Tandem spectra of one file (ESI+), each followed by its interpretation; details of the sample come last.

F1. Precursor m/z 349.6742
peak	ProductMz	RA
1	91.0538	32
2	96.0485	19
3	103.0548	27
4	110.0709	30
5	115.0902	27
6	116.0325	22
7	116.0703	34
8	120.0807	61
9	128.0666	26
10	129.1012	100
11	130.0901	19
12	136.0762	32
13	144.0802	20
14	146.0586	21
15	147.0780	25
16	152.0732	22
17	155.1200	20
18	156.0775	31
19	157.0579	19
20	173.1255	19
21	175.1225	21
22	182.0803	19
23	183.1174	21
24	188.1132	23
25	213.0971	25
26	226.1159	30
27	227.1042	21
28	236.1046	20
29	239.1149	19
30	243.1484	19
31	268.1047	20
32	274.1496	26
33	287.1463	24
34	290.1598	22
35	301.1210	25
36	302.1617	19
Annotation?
Small ions: 144.0802 C10H10N+, 136.0762 C8H10NO+, 120.0807 C8H10N+, 116.0703 C5H10NO2+, 110.0709 C5H8N3+, 103.0548 C8H7+, 91.0538 C7H7+. Formula: undetermined. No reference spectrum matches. Elutes at 3.3 min.

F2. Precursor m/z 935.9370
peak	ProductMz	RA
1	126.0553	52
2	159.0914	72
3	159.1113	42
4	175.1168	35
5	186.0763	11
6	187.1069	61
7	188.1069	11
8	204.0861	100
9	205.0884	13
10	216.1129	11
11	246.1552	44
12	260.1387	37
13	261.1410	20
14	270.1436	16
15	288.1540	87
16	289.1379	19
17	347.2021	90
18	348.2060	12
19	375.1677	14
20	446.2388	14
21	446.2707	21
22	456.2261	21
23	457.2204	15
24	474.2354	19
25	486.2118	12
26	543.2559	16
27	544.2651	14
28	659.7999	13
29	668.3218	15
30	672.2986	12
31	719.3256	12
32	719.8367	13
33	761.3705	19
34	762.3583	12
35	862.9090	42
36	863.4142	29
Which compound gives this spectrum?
Small ions: 159.0914 C10H11N2+, 126.0553 C6H8NO2+. Formula: undetermined. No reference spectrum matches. Elutes at 3.4 min.

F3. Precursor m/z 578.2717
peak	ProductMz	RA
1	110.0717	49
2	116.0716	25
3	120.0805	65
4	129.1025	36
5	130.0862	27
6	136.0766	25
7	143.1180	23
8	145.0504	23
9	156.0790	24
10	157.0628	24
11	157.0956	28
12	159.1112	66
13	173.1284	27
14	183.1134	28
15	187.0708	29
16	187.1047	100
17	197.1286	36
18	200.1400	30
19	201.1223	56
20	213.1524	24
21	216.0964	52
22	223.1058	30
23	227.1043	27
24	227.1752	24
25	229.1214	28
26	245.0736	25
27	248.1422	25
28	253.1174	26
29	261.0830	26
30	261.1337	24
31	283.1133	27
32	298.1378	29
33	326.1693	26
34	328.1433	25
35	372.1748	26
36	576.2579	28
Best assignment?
Small ions: 143.1180 C7H15N2O+, 130.0862 C6H12NO2+, 129.1025 C6H13N2O+, 120.0805 C8H10N+. Formula: undetermined. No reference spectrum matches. Elutes at 3.7 min.

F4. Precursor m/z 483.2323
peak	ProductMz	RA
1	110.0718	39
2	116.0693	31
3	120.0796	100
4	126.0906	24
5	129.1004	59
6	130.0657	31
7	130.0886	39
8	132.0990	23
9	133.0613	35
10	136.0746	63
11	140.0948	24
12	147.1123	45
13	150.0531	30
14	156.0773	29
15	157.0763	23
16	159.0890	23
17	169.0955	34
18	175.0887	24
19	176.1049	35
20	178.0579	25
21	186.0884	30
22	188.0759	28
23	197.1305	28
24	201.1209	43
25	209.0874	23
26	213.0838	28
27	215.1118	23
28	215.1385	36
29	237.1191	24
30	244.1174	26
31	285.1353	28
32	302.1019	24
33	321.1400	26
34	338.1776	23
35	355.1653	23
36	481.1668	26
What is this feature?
Small ions: 147.1123 C6H15N2O2+, 130.0657 C9H8N+, 120.0796 C8H10N+. Formula: undetermined. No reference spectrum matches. Elutes at 3.5 min.

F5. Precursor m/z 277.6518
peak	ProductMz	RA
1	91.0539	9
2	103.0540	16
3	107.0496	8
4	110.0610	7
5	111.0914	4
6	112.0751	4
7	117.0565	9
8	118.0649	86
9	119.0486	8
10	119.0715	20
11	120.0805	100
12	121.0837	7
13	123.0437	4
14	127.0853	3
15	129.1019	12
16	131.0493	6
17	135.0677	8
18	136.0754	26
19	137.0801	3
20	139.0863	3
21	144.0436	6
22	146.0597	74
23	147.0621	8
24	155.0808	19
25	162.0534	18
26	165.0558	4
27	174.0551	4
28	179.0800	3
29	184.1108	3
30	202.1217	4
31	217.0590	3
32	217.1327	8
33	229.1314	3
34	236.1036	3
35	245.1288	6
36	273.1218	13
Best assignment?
Formula: undetermined. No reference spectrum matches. Elutes at 3.5 min.

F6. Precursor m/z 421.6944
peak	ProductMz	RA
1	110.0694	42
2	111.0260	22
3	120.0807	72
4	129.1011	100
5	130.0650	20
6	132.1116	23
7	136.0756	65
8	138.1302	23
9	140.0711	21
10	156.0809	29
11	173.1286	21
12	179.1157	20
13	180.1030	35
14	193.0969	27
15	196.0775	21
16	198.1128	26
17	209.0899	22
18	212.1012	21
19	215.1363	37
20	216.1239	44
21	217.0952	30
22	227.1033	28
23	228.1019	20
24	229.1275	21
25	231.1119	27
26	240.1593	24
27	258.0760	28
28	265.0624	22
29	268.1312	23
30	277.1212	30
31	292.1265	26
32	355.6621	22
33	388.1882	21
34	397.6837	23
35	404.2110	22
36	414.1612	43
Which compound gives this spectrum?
Small ions: 156.0809 C11H10N+, 140.0711 C7H10NO2+, 136.0756 C8H10NO+, 130.0650 C9H8N+, 120.0807 C8H10N+. Formula: undetermined. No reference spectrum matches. Elutes at 3.3 min.

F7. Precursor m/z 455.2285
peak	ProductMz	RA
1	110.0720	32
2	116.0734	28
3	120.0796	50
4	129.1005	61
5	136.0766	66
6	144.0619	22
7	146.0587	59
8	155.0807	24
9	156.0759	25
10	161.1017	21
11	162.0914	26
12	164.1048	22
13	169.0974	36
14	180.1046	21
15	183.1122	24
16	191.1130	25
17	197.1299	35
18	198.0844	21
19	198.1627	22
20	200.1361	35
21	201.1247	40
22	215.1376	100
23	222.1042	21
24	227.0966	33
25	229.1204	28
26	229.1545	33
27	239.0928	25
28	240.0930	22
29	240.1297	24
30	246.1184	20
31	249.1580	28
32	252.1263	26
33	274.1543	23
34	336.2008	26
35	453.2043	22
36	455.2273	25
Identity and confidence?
Small ions: 156.0759 C6H10N3O2+, 120.0796 C8H10N+. Formula: undetermined. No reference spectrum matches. Elutes at 3.4 min.

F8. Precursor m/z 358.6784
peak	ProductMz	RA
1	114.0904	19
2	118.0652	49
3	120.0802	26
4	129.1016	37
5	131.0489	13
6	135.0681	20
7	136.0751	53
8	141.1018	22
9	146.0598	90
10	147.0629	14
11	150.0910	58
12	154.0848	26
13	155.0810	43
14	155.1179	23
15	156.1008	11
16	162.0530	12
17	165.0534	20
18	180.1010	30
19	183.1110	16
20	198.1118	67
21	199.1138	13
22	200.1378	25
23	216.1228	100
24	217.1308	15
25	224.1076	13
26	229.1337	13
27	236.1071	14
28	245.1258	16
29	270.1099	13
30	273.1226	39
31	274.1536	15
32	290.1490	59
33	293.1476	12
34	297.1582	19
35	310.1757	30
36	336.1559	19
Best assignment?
Small ions: 155.1179 C8H15N2O+, 150.0910 C9H12NO+, 120.0802 C8H10N+, 118.0652 C8H8N+. Formula: undetermined. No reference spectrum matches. Elutes at 3.3 min.

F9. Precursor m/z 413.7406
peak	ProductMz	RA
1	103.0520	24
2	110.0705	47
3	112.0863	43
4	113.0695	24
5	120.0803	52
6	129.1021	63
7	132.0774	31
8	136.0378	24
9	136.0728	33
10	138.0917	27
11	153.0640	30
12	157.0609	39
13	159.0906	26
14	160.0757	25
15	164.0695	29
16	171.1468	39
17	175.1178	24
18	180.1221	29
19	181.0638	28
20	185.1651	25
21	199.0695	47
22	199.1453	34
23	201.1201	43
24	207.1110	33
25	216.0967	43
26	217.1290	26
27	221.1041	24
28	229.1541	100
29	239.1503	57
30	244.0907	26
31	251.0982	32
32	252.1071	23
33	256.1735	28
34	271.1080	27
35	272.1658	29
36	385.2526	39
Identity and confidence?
Small ions: 159.0906 C10H11N2+, 138.0917 C8H12NO+, 129.1021 C6H13N2O+, 120.0803 C8H10N+, 112.0863 C5H10N3+, 110.0705 C5H8N3+. Formula: undetermined. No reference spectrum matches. Elutes at 3.2 min.

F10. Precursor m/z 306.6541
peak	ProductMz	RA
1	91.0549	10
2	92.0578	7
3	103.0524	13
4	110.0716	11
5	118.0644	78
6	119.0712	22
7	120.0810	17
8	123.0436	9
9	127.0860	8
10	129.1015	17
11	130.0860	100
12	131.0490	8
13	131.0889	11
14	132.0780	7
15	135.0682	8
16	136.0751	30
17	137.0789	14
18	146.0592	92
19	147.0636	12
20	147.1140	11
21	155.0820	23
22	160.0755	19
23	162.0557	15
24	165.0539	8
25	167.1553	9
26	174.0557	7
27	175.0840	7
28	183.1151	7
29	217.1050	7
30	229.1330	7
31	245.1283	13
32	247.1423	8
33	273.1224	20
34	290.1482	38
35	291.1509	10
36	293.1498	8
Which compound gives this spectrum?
Small ions: 91.0549 C7H7+. Formula: undetermined. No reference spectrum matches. Elutes at 3.5 min.

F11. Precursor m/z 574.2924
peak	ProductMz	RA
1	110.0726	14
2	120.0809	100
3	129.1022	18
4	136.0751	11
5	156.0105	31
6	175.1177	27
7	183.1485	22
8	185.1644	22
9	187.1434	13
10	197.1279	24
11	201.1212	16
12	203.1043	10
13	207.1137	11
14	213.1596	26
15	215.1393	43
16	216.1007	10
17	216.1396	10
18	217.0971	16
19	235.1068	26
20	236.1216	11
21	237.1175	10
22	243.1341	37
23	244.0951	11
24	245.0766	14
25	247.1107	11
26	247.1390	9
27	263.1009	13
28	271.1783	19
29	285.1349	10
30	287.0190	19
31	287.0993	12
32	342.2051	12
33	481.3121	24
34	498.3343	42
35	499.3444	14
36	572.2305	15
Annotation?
Small ions: 129.1022 C6H13N2O+, 120.0809 C8H10N+. Formula: undetermined. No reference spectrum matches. Elutes at 3.6 min.

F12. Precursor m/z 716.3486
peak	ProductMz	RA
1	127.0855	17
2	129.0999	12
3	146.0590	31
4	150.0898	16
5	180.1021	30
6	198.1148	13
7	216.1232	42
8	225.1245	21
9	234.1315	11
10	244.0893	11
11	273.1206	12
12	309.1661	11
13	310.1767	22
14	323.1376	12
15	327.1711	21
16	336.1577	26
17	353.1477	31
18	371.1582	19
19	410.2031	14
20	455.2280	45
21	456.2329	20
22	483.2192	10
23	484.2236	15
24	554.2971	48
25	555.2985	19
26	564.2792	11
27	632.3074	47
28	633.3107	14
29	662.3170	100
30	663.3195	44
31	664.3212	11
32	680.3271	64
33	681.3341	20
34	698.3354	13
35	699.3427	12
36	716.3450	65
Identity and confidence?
Mass differences fit H2O to 698.3354, 2 H2O to 680.3271, 3 H2O to 662.3170, C6H10O5 to 554.2971. Formula: undetermined. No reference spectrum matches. Elutes at 3.3 min.

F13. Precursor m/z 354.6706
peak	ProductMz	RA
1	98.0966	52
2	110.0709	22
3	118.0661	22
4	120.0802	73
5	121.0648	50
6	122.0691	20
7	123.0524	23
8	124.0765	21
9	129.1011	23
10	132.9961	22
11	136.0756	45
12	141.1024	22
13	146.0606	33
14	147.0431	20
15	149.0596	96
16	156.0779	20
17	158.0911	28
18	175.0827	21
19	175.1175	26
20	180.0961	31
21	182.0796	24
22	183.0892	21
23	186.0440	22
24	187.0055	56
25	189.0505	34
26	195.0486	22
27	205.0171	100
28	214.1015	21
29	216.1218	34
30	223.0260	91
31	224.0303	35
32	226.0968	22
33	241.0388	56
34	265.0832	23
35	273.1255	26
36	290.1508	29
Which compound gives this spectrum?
Small ions: 141.1024 C7H13N2O+, 136.0756 C8H10NO+, 121.0648 C8H9O+, 120.0802 C8H10N+, 110.0709 C5H8N3+, 98.0966 C6H12N+. Formula: undetermined. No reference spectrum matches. Elutes at 3.3 min.

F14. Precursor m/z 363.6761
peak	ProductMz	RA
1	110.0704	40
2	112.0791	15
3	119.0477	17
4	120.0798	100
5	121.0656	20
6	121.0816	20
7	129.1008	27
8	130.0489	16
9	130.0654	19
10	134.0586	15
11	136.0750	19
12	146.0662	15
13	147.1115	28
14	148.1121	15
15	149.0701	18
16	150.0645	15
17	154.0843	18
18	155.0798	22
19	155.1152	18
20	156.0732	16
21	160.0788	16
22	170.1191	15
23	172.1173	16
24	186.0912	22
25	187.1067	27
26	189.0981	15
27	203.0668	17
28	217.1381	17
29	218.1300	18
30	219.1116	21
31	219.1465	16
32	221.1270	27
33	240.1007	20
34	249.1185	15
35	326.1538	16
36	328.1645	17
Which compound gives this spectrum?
Small ions: 148.1121 C10H14N+, 147.1115 C6H15N2O2+, 130.0654 C9H8N+, 130.0489 C5H8NO3+, 120.0798 C8H10N+, 110.0704 C5H8N3+. Formula: undetermined. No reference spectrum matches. Elutes at 3.3 min.

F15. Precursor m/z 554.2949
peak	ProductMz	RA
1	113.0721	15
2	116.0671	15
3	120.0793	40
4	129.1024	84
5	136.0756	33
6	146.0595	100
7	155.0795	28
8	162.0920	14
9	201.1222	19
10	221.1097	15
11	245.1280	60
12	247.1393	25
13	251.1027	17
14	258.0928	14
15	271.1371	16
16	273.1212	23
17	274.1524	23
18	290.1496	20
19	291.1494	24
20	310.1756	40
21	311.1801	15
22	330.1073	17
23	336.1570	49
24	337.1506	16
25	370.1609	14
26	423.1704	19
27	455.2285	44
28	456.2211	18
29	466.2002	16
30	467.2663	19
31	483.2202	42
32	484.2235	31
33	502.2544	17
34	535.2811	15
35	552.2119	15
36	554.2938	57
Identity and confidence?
Small ions: 136.0756 C8H10NO+, 129.1024 C6H13N2O+. Formula: undetermined. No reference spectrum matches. Elutes at 3.5 min.

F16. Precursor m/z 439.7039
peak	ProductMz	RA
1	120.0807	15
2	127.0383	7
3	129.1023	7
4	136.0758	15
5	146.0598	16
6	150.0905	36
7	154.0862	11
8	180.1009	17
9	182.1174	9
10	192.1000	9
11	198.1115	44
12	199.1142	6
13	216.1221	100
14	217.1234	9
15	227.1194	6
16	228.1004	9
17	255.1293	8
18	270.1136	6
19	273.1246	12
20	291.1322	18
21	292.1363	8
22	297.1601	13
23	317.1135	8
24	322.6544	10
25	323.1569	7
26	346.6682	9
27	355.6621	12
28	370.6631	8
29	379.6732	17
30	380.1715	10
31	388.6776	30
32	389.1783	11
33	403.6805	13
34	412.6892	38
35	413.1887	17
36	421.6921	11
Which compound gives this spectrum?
Mass differences fit H2O to 421.6921. Small ions: 154.0862 C8H12NO2+, 136.0758 C8H10NO+, 129.1023 C6H13N2O+, 120.0807 C8H10N+. Formula: undetermined. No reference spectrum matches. Elutes at 3.2 min.

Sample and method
The study covers: Homo sapiens, Rattus norvegicus
Mass spectrometer: maXis
Preparation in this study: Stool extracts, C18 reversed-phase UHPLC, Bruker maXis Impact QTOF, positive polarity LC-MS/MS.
Material: stool
Method: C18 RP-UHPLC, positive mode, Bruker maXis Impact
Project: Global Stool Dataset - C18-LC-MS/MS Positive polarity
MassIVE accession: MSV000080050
